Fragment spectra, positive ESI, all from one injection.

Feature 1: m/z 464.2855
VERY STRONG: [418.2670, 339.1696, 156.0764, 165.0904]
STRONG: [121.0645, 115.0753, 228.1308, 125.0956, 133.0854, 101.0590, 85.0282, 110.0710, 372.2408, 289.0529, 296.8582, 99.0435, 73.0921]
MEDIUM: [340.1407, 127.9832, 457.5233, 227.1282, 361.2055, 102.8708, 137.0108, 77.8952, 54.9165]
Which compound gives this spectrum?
The ion is C22H42NO9+. A better scan would help confirm this. Eluted at 6.1 min.

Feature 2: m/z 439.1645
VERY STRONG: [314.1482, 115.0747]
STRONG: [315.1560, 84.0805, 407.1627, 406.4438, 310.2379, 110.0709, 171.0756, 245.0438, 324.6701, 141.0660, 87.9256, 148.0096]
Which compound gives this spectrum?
Best ion formula, uncertain: C22H24ClN6O2+. A better scan would help confirm this. Eluted at 6.1 min.

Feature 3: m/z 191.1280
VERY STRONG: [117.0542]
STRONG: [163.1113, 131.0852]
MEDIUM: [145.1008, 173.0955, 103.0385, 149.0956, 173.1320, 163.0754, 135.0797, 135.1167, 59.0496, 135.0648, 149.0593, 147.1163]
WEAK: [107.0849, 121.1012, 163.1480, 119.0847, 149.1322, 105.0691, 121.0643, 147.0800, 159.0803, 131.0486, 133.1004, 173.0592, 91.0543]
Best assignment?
Best ion formula, uncertain: C9H19O4+. The call may need more than this one scan. Eluted at 6.1 min.

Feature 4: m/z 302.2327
VERY STRONG: [88.0752 [C4H10NO+]]
STRONG: [257.2302, 241.1789 [C14H25O3+ loss of C2H7NO], 106.0857 [C4H12NO2+]]
MEDIUM: [290.0137, 284.2943, 284.2559, 256.2253 [C15H30NO2+ loss of CH2O2], 241.9942, 239.2191, 242.1199, 143.1061 [C8H15O2+], 282.0084, 135.0800 [C9H11O+], 266.2824, 291.0150, 196.0956, 284.2214 [C16H30NO3+ loss of H2O], 119.0274, 232.0191, 209.1137, 107.0486 [C7H7O+], 267.1389, 270.1101, 236.2114, 136.0735, 283.0099, 161.0204]
Best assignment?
The ion is C16H32NO4+. A better scan would help confirm this. Eluted at 6.2 min.

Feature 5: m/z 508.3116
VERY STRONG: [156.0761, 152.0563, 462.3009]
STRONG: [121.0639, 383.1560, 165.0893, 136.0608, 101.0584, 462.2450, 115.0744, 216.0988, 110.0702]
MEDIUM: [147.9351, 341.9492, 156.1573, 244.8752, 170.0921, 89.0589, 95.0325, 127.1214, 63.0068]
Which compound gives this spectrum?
The ion is C24H46NO10+. A better scan would help confirm this. Eluted at 6.2 min.

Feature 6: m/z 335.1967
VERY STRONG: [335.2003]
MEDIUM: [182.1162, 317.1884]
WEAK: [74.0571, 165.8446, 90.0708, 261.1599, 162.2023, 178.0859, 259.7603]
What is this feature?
Best ion formula, uncertain: C18H27N2O4+. Eluted at 6.3 min.

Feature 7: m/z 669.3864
VERY STRONG: [669.3821 [C36H53N4O8+ (precursor)]]
STRONG: [544.3021 [C34H42NO5+]]
MEDIUM: [303.1703, 182.1176 [C10H16NO2+], 335.1967 [C21H25N3O+•], 419.2154 [C22H31N2O6+], 210.1124 [C11H16NO3+], 270.1231 [C15H16N3O2+], 570.8300, 305.1543, 555.1248, 439.6963, 156.9485, 150.0671 [C9H10O2+•], 99.0224, 506.2486 [C25H36N3O8+], 229.1210 [C15H17O2+], 55.9087, 107.8842, 70.0569, 83.0858 [C6H11+]]
WEAK: [163.1473 [C12H19+]]
What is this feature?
Best ion formula, uncertain: C36H53N4O8+. A better scan would help confirm this. Eluted at 6.3 min.

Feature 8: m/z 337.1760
VERY STRONG: [305.1487 [C16H21N2O4+ loss of CH4O], 277.1539 [C15H21N2O3+ loss of C2H4O2]]
MEDIUM: [306.1519, 337.1755 [C17H25N2O5+ (precursor)], 278.1573, 180.0650 [C9H10NO3+]]
WEAK: [118.0858, 323.1592, 295.1647, 126.0908]
Identity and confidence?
Best ion formula, uncertain: C17H25N2O5+. Eluted at 6.4 min.

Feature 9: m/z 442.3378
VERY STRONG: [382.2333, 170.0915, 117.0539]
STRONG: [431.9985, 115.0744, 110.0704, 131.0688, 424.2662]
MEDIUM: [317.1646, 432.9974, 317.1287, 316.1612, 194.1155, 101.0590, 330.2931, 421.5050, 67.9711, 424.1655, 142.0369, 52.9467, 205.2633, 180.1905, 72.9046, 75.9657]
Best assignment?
Best ion formula, uncertain: C21H48NO8+. A better scan would help confirm this. Eluted at 6.4 min.

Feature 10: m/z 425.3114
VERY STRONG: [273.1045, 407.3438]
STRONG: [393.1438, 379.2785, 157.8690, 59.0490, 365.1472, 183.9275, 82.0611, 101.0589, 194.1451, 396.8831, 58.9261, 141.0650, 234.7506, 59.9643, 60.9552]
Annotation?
The ion is C21H45O8+. A better scan would help confirm this. Eluted at 6.5 min.

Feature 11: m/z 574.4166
VERY STRONG: [131.0696 [C6H11O3+]]
STRONG: [326.1697]
MEDIUM: [133.0860 [C6H13O3+], 299.1380, 101.0593 [C5H9O2+], 130.0861, 287.3471, 115.0755 [C6H11O2+], 449.2308, 89.0595 [C4H9O2+], 493.8496, 253.0794, 117.0546 [C5H9O3+], 259.0976, 114.0910, 346.1841, 272.9184, 161.0964, 264.0779, 306.2523, 272.2205 [C15H30NO3+], 294.1459, 317.6830, 142.1369, 224.7652, 95.0695, 154.1770, 319.1627]
Best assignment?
Ion C27H60NO11+, likely [M+NH4]+ of C27H56O11; structure open. A better scan would help confirm this. Eluted at 6.5 min.

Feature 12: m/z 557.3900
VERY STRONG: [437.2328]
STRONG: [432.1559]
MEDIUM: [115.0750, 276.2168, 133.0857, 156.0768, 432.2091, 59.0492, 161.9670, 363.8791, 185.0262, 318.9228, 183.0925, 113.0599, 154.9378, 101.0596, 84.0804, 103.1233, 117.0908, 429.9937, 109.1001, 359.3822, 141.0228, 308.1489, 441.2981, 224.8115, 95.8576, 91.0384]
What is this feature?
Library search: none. No formula scored well. Small ions: 133.0857 C6H13O3+, 117.0908 C6H13O2+, 115.0750 C6H11O2+, 101.0596 C5H9O2+, 91.0384 C3H7O3+, 84.0804 C5H10N+, 59.0492 C3H7O+. Commonly read as 133.0857 (polyethylene glycol unit), though other structures fit. Eluted at 6.5 min.

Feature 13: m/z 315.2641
VERY STRONG: [212.2001 [C13H26NO+]]
WEAK: [315.2651 [C17H35N2O3+ (precursor)], 254.2105 [C15H28NO2+ loss of C2H7NO], 270.2045]
What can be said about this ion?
Best ion formula, uncertain: C17H35N2O3+. Eluted at 6.5 min.

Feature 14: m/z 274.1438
VERY STRONG: [274.1433 [C16H20NO3+ (precursor)]]
STRONG: [189.0543 [C11H9O3+ loss of C5H11N]]
MEDIUM: [86.0960 [C5H12N+], 190.0576, 152.1067 [C9H14NO+]]
WEAK: [112.0753 [C6H10NO+], 123.0437 [C7H7O2+], 161.0594 [C10H9O2+], 203.0700, 147.0437, 84.0804, 151.0989, 171.0436]
Annotation?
[M+H]+ of C16H19NO3; best candidate, uncertain: O=C(C=CC=Cc1ccc(O)c(O)c1)N1CCCCC1. Eluted at 6.6 min.
Structure candidates for C16H19NO3 [M+H]+, most likely first: 0.66 O=C(C=CC=Cc1ccc(O)c(O)c1)N1CCCCC1; 0.34 not listed

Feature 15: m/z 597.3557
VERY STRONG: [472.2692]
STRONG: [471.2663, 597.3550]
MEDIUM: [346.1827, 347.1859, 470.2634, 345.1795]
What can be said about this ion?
Ion C33H47N4O6+, likely [M+H]+ of C33H46N4O6; structure open. The selected precursor is its M+2 isotope peak. Eluted at 6.6 min.

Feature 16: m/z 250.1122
VERY STRONG: [182.0489 [C6H8N5S+ loss of C5H8], 250.1111 [C11H16N5S+ (precursor)]]
MEDIUM: [194.0488 [C7H8N5S+ loss of C4H8], 183.0525]
WEAK: [69.0694, 218.1531, 203.1422]
Identity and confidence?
[M+H]+ of C11H15N5S; best candidate, uncertain: N-(3-methylbut-2-enyl)-2-methylsulfanyl-7H-purin-6-amine, CSc1nc(NCC=C(C)C)c2[nH]cnc2n1. Eluted at 6.7 min.
Structure candidates for C11H15N5S [M+H]+, most likely first: 0.61 N-(3-methylbut-2-enyl)-2-methylsulfanyl-7H-purin-6-amine, CSc1nc(NCC=C(C)C)c2[nH]cnc2n1; 0.39 not listed

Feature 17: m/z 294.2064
VERY STRONG: [294.2057 [C17H28NO3+ (precursor)]]
MEDIUM: [74.0596 [C3H8NO+]]
WEAK: [276.1962, 262.0444]
Annotation?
Ion C17H28NO3+, likely [M+H]+ of C17H27NO3; structure open. Eluted at 6.7 min.

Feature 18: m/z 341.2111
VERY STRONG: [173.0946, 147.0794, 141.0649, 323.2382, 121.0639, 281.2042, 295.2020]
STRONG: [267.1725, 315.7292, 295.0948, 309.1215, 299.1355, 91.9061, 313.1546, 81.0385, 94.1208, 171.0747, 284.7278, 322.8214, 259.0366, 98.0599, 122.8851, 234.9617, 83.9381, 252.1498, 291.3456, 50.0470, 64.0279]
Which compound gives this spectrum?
The ion is C22H29O3+. Eluted at 6.8 min.

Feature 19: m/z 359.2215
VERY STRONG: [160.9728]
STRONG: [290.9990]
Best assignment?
The ion is C22H31O4+. A better scan would help confirm this. Eluted at 6.8 min.

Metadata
Source given for the study: environmental samples
Instrument: LTQ Orbitrap Elite
Sample metadata: site: Tijuana River; latitude and longitude as deposited: 32.55 N, 117.08 W; material: seawater or river water; method: LC-MS/MS positive mode, LTQ Orbitrap Elite; extract: PPL solid-phase extraction; setting: river water (Tijuana River)
Study: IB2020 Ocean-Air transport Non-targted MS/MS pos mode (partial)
